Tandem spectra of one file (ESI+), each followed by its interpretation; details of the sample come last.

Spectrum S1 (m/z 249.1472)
high, >30%: 249.150 [C15H21O3+ (precursor)]. mid, 10-30%: 233.153, 231.138 [C15H19O2+ loss of H2O], 191.106 [C12H15O2+ loss of C3H6O], 189.127 [C13H17O+ loss of C2H4O2], 175.111 [C12H15O+ loss of C3H6O2], 173.096 [C12H13O+ loss of C3H8O2], 171.117 [C13H15+ loss of C2H6O3], 165.066, 145.101 [C11H13+], 133.101 [C10H13+], 131.085 [C10H11+], 123.080 [C8H11O+], 119.086 [C9H11+], 109.065 [C7H9O+], 107.086 [C8H11+], 105.070 [C8H9+], 99.044 [C5H7O2+], 95.086 [C7H11+], 95.049 [C6H7O+], 93.070 [C7H9+], 85.065 [C5H9O+]. low, <10%: 163.112 [C11H15O+ loss of C4H6O2], 161.096 [C11H13O+ loss of C4H8O2], 159.080 [C11H11O+ loss of C4H10O2], 147.117 [C11H15+], 135.080 [C9H11O+], 121.065 [C8H9O+].
What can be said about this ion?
Composition C15H21O3+; not identified further. This scan alone may not settle the call. Retention time: 3.0 min.

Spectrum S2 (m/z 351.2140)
high, >30%: 351.214 [C18H32NaO5+ (precursor)]. low, <10%: 335.188, 334.206, 333.209, 293.177, 293.140, 251.125 [C12H20NaO4+], 235.094 [C11H16NaO4+], 167.070 [C9H11O3+], 165.091 [C10H13O2+], 153.091 [C9H13O2+], 145.101 [C11H13+], 135.080 [C9H11O+], 133.101 [C10H13+], 125.096 [C8H13O+], 123.081 [C8H11O+], 121.101 [C9H13+], 119.086 [C9H11+], 109.065 [C7H9O+], 109.029 [C6H5O2+], 107.086 [C8H11+], 103.076 [C5H11O2+], 99.044 [C5H7O2+], 97.065 [C6H9O+], 95.086 [C7H11+], 95.050 [C6H7O+], 93.070 [C7H9+], 85.065 [C5H9O+].
What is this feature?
Tentative composition C18H32NaO5+. Retention time: 3.0 min.

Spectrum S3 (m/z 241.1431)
high, >30%: 241.143 [C13H21O4+ (precursor)], 196.133, 139.112 [C9H15O+], 121.101 [C9H13+], 99.044 [C5H7O2+], 95.086 [C7H11+], 93.070 [C7H9+], 91.055 [C7H7+], 81.070 [C6H9+]. mid, 10-30%: 223.136, 207.138, 205.122 [C13H17O2+ loss of 2 H2O], 203.128 [C10H19O4+ loss of C3H2], 177.127 [C12H17O+ loss of CH2O2 + H2O], 125.096 [C8H13O+], 123.117 [C9H15+], 123.081 [C8H11O+], 119.086 [C9H11+], 111.081 [C7H11O+], 109.101 [C8H13+], 109.065 [C7H9O+], 107.086 [C8H11+], 97.065 [C6H9O+], 95.050 [C6H7O+], 88.077, 85.065 [C5H9O+], 83.050 [C5H7O+], 79.055 [C6H7+].
What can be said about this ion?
C13H21O4+; most likely C13H20O4 as [M+H]+. No structure assigned. Retention time: 3.0 min.

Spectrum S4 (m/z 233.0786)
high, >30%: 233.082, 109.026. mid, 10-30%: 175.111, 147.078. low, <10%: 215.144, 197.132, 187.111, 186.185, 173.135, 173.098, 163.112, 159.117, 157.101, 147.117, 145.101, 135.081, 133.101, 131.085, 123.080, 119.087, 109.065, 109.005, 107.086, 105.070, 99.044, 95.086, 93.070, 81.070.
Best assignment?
Neutral losses: C3H2O3 to 147.078. Small ions: 157.101 C12H13+, 135.081 C9H11O+, 133.101 C10H13+, 131.085 C10H11+, 123.080 C8H11O+, 109.065 C7H9O+, 107.086 C8H11+, 105.070 C8H9+, 99.044 C5H7O2+, 95.086 C7H11+, 93.070 C7H9+, 81.070 C6H9+. Retention time: 3.0 min.

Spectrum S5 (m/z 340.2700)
high, >30%: 295.211 [C14H31O6+ loss of C2H7N], 187.075, 175.075, 137.060 [C8H9O2+], 135.080 [C9H11O+], 133.086 [C6H13O3+], 125.096 [C8H13O+], 123.081 [C8H11O+], 111.081 [C7H11O+], 109.065 [C7H9O+], 107.086 [C8H11+], 99.044 [C5H7O2+], 97.065 [C6H9O+], 95.086 [C7H11+], 93.070 [C7H9+], 89.060 [C4H9O2+], 81.070 [C6H9+]. mid, 10-30%: 305.179, 167.107 [C10H15O2+], 165.091 [C10H13O2+], 161.060, 153.091 [C9H13O2+], 137.096 [C9H13O+], 133.101 [C10H13+], 121.101 [C9H13+], 119.085 [C9H11+], 95.050 [C6H7O+], 85.065 [C5H9O+].
Annotation?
Tentative composition C16H38NO6+. The call may need more than this one scan. Retention time: 3.1 min.

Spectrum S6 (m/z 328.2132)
high, >30%: 275.204, 189.130, 183.104, 177.068, 167.143 [C11H19O+], 155.106 [C9H15O2+], 153.091 [C9H13O2+], 149.096 [C10H13O+], 143.107 [C8H15O2+], 135.080 [C9H11O+], 127.112 [C8H15O+], 127.075 [C7H11O2+], 125.096 [C8H13O+], 123.081 [C8H11O+], 121.101 [C9H13+], 119.086 [C9H11+], 109.102 [C8H13+], 109.065 [C7H9O+], 107.086 [C8H11+], 105.070 [C8H9+], 99.044 [C5H7O2+], 97.101 [C7H13+], 97.065 [C6H9O+], 95.086 [C7H11+], 95.050 [C6H7O+], 93.070 [C7H9+], 83.050 [C5H7O+], 81.070 [C6H9+].
Identity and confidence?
Tentative composition C17H30NO5+. May be an in-source fragment. Retention time: 3.1 min.

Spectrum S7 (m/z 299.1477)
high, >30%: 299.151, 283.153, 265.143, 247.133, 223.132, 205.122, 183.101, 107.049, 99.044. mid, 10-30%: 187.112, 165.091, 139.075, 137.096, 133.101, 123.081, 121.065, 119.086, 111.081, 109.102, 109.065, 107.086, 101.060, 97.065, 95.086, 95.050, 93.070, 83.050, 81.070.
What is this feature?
Neutral losses: C6H10O5 to 137.096. Tentative formulas, best first: C15H23O6+, score 0.55. Top candidate: [M+H]+ of C15H22O6. Assuming C15H23O6+: assigned ions: 223.132 C13H19O3+, 205.122 C13H17O2+, 187.112 C13H15O+, 183.101 C10H15O3+, 165.091 C10H13O2+, 139.075 C8H11O2+, 137.096 C9H13O+, 133.101 C10H13+, 123.081 C8H11O+, 121.065 C8H9O+, 119.086 C9H11+, 111.081 C7H11O+, 109.102 C8H13+, 109.065 C7H9O+, 107.086 C8H11+, 107.049 C7H7O+, 101.060 C5H9O2+, 99.044 C5H7O2+, 97.065 C6H9O+, 95.086 C7H11+, 95.050 C6H7O+, 93.070 C7H9+, 83.050 C5H7O+, 81.070 C6H9+. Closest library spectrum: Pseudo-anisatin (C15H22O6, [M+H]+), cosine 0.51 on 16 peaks; too weak to name it. Retention time: 3.1 min.

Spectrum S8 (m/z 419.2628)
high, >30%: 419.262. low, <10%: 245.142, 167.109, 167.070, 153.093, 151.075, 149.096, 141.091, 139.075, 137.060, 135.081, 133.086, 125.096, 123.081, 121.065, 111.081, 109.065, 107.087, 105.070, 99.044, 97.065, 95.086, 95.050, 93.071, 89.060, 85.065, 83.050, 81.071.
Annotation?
Small ions: 135.081 C9H11O+, 125.096 C8H13O+, 123.081 C8H11O+, 121.065 C8H9O+, 111.081 C7H11O+, 109.065 C7H9O+, 105.070 C8H9+, 99.044 C5H7O2+, 97.065 C6H9O+, 95.086 C7H11+, 95.050 C6H7O+, 89.060 C4H9O2+, 85.065 C5H9O+, 83.050 C5H7O+. Often a marker: 89.060 (polyethylene glycol unit); isomers are possible. Tentative formulas, best first: C21H39O8+, score 0.45. Retention time: 3.1 min.

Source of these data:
Listed for the study as a whole: Homo sapiens, environmental samples
Instrument: Orbitrap (Q-Exactive)
Study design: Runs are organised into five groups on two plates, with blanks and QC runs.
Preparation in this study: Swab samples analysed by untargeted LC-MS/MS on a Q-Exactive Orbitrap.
This injection: material: swab
MassIVE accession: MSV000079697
